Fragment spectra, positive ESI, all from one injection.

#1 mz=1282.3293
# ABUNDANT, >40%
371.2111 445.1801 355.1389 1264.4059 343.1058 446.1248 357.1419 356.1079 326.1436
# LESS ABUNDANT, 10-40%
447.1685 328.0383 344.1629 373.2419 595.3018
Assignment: Ion formula probably C63H58Cl2N9O17+. Observed at 65.6 min.

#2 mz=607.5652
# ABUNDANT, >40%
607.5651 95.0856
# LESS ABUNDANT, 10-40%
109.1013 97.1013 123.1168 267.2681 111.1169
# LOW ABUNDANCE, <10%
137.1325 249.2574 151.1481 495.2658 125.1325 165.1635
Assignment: Composition C39H75O4+; not identified further. Observed at 64.5 min.
Peak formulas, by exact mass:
95.0856: C7H11+
97.1013: C7H13+
109.1013: C8H13+
111.1169: C8H15+
123.1168: C9H15+
125.1325: C9H17+
137.1325: C10H17+
151.1481: C11H19+
165.1635: C12H21+
249.2574: C18H33+
267.2681: C18H35O+
607.5651: precursor

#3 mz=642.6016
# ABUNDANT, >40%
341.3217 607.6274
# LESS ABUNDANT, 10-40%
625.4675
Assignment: Likely formula C39H76O5 ([M+NH4]+, ion C39H80NO5+). Observed at 64.5 min.

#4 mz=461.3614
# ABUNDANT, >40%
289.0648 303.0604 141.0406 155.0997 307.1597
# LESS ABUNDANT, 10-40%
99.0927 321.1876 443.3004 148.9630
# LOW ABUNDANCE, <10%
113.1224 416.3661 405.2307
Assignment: Ion formula probably C29H49O4+. A better scan would help confirm this. Some main peaks are unassigned, so the spectrum may be mixed. Observed at 63.2 min.

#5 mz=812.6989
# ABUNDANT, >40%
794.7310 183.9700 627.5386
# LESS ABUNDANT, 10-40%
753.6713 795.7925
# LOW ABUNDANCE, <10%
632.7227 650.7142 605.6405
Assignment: Ion formula probably C48H94NO8+. A better scan would help confirm this. Some main peaks are unassigned, so the spectrum may be mixed. Observed at 62.6 min.

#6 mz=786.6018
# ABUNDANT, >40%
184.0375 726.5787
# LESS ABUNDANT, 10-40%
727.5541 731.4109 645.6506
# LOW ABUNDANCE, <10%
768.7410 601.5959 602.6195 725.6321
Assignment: Ion formula probably C44H85NO8P+. A better scan would help confirm this. Observed at 62.1 min.
Peak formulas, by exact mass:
184.0375: C4H11NO5P+
726.5787: C42H81NO6P+
727.5541: C41H78NO7P+•

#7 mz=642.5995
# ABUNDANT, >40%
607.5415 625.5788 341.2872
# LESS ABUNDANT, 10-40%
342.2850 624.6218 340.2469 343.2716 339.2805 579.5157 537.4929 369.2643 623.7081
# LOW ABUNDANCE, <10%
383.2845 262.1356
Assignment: Ion formula probably C39H80NO5+. A better scan would help confirm this. Observed at 62.7 min.

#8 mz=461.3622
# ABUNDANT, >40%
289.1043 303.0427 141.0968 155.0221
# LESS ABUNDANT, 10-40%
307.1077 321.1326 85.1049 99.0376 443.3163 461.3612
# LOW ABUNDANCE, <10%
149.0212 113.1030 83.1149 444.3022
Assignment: Composition C29H49O4+; not identified further. A better scan would help confirm this. Some main peaks are unassigned, so the spectrum may be mixed. Observed at 65.4 min.

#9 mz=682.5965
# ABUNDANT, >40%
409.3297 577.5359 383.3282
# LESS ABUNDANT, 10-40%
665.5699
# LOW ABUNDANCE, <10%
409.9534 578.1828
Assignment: Ion formula probably C41H80NO6+. Observed at 64.2 min.

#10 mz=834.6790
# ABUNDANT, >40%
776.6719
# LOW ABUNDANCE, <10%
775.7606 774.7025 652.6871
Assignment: A weak lead: HexCer 42:1;O2, C48H93NO8, [M+Na]+. This ion alone may not settle the call. Observed at 62.7 min.
Peak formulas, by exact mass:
776.6719: C46H91NNaO6+

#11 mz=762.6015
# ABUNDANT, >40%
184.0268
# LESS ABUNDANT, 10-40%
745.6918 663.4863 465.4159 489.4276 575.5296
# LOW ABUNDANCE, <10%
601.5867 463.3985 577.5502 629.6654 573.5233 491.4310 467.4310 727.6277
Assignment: Ion formula probably C42H85NO8P+. A better scan would help confirm this. Observed at 66.3 min.

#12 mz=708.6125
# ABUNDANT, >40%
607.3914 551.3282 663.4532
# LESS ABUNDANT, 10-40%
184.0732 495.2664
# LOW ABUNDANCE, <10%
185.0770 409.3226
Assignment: Ion formula probably C43H82NO6+. The call may need more than this one scan. Some main peaks are unassigned, so the spectrum may be mixed. Observed at 62.8 min.

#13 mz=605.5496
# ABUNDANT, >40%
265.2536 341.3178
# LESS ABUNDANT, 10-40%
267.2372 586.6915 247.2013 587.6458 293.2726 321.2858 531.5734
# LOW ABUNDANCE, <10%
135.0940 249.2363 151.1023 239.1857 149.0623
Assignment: Ion formula probably C39H73O4+. Observed at 62.6 min.

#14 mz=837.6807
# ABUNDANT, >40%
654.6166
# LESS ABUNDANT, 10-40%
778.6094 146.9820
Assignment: Probably SM 42:1;O2, C47H95N2O6P, as [M+Na]+. Observed at 66.2 min.
Peak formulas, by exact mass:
146.9820: C2H5NaO4P+
778.6094: C44H86NNaO6P+

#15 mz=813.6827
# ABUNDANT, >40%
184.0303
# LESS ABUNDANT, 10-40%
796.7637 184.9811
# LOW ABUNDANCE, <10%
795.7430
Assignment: Probably SM 42:2;O2, C47H93N2O6P, as [M+H]+. This ion alone may not settle the call. Observed at 63.5 min.

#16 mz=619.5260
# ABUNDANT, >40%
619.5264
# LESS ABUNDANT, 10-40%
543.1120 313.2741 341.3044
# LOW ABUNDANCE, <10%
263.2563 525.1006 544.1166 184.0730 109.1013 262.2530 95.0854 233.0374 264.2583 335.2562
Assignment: Composition C37H72NaO5+; not identified further. Observed at 62.5 min.

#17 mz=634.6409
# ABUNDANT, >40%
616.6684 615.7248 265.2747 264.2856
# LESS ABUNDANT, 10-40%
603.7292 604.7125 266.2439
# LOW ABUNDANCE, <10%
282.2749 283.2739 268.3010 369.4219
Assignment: Reads as inorganic or metal-containing ion. Observed at 65.0 min.

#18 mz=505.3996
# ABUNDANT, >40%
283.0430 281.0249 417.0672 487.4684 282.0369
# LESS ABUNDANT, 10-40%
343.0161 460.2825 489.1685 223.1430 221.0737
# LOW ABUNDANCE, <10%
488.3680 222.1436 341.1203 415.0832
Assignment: Reads as siloxane background ion. A better scan would help confirm this. Observed at 63.3 min.

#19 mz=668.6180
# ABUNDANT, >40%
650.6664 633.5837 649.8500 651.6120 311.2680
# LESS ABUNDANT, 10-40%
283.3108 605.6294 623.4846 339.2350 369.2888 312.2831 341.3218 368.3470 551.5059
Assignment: Ion formula probably C41H82NO5+. Observed at 62.7 min.

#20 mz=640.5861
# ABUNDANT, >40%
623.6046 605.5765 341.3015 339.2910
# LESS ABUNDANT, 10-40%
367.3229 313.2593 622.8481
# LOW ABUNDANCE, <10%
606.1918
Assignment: Composition C39H78NO5+; not identified further. Observed at 62.6 min.

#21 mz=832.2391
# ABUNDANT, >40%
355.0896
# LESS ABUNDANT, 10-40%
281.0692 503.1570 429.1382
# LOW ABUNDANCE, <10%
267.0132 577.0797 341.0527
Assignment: Reads as siloxane background ion. A better scan would help confirm this. Observed at 64.4 min.

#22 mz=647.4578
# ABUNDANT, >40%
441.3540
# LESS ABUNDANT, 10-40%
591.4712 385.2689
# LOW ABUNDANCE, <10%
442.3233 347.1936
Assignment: Composition C42H64O3P+; not identified further. A better scan would help confirm this. Observed at 64.6 min.

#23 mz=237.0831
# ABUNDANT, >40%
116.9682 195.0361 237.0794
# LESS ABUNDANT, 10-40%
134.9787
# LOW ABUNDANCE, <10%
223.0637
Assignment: Likely calcium adduct ion: CaC8H21O3S+. Observed at 62.5 min.

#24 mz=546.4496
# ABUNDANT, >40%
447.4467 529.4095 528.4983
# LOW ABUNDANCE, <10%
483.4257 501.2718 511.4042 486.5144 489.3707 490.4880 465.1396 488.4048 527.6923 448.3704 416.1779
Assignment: Ion formula probably C34H60NO4+. A better scan would help confirm this. Observed at 64.1 min.

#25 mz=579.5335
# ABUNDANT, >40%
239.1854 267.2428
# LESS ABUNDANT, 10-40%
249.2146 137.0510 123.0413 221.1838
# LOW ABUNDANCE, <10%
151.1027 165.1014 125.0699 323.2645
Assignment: Composition C37H71O4+; not identified further. A better scan would help confirm this. Observed at 62.4 min.

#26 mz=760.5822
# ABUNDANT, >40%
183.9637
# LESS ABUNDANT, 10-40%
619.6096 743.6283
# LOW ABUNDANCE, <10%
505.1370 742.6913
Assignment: Ion formula probably C42H83NO8P+. A better scan would help confirm this. Observed at 64.9 min.
Peak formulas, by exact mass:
183.9637: C2H3NO7P+

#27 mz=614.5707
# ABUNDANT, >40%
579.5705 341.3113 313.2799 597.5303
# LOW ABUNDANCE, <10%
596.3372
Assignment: Ion formula probably C37H76NO5+. A better scan would help confirm this. Some main peaks are unassigned, so the spectrum may be mixed. Observed at 62.4 min.

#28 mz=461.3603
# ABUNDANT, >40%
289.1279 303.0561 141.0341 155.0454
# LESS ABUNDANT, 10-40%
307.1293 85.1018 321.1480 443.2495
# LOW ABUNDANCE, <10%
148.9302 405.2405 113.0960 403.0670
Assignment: Composition C29H49O4+; not identified further. A better scan would help confirm this. Some main peaks are unassigned, so the spectrum may be mixed. Observed at 64.3 min.

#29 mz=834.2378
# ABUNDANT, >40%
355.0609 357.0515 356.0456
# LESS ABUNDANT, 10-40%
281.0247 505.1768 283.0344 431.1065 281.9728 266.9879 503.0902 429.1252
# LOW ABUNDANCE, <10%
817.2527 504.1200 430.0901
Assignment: Reads as siloxane background ion. A better scan would help confirm this. Observed at 64.4 min.

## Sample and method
Organism or sample type: Mus musculus
Acquired on: LTQ Orbitrap Velos Pro
Sample metadata: time: 4 days; method: lipidomics LC-MS/MS positive mode, LTQ Orbitrap Velos Pro; material: lung
Title: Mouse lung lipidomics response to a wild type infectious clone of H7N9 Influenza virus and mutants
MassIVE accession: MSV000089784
